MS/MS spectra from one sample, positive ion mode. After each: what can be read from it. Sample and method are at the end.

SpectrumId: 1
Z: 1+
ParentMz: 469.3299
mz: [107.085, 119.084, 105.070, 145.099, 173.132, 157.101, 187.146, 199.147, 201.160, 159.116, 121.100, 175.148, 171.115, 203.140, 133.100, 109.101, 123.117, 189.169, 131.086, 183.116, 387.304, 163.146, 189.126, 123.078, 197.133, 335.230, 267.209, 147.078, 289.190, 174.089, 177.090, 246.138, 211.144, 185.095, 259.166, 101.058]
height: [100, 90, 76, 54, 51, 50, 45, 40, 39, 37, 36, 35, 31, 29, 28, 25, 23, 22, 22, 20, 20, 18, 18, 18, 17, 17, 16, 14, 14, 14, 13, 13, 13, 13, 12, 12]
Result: C30H45O4+; most likely C30H44O4 as [M+H]+. No structure assigned. Confidence 0.83. RT = 641 s.
Peak formulas, by exact mass: 105.070 = C8H9+ | 107.085 = C8H11+ | 109.101 = C8H13+ | 119.084 = C9H11+ | 123.117 = C9H15+ | 131.086 = C10H11+ | 157.101 = C12H13+ | 159.116 = C12H15+ | 163.146 = C12H19+ | 171.115 = C13H15+ | 173.132 = C13H17+ | 175.148 = C13H19+ | 177.090 = C11H13O2+ | 183.116 = C14H15+ | 185.095 = C13H13O+ | 187.146 = C14H19+ | 189.126 = C13H17O+ | 199.147 = C15H19+ | 267.209 = C20H27+ | 387.304 = C29H39+ loss of CH6O4

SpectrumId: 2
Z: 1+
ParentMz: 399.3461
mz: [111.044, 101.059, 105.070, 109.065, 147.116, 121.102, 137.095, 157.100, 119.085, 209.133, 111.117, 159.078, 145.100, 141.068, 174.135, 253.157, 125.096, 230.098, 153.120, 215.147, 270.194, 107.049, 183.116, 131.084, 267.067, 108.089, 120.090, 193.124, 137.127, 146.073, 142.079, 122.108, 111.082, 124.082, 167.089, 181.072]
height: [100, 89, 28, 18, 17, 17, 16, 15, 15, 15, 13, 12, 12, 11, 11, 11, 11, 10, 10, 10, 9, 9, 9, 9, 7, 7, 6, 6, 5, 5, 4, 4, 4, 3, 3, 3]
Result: C24H47O4+; most likely C24H46O4 as [M+H]+. No structure assigned. Likely class: Fatty Acyls. Confidence 0.78. RT = 649 s.
Peak formulas, by exact mass: 101.059 = C5H9O2+ | 105.070 = C8H9+ | 107.049 = C7H7O+ | 109.065 = C7H9O+ | 111.044 = C6H7O2+ | 119.085 = C9H11+ | 125.096 = C8H13O+ | 131.084 = C10H11+ | 137.095 = C9H13O+ | 145.100 = C11H13+ | 147.116 = C11H15+ | 157.100 = C12H13+

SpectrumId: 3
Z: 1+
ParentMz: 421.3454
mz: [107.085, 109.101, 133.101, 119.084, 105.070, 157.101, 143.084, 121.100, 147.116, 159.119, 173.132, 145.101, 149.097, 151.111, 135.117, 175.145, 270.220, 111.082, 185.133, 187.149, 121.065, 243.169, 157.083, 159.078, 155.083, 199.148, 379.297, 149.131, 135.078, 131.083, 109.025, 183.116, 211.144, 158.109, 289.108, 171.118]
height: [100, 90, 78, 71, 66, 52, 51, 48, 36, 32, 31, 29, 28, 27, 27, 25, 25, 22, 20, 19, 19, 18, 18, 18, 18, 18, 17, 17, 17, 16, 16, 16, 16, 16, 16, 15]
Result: Best ion formula, uncertain: C30H45O+. Confidence 0.87. RT = 651 s.
Peak formulas, by exact mass: 105.070 = C8H9+ | 107.085 = C8H11+ | 109.101 = C8H13+ | 119.084 = C9H11+ | 135.117 = C10H15+ | 143.084 = C11H11+ | 145.101 = C11H13+ | 147.116 = C11H15+ | 149.131 = C11H17+ | 151.111 = C10H15O+ | 157.101 = C12H13+ | 158.109 = C12H14+• | 173.132 = C13H17+ | 183.116 = C14H15+ | 199.148 = C15H19+ | 379.297 = C27H39O+ loss of C3H6

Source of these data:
Organism or sample type: Oldenlandia diffusa
Acquired on: 6545 Q-TOF LC/MS
Preparation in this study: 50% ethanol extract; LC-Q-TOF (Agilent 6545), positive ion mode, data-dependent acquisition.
Extract: 50% ethanol
Material: herbal medicine (traditional Chinese medicine) extract
Title: TCM BHSSC 50% EtOH extract Positive ion data
Repository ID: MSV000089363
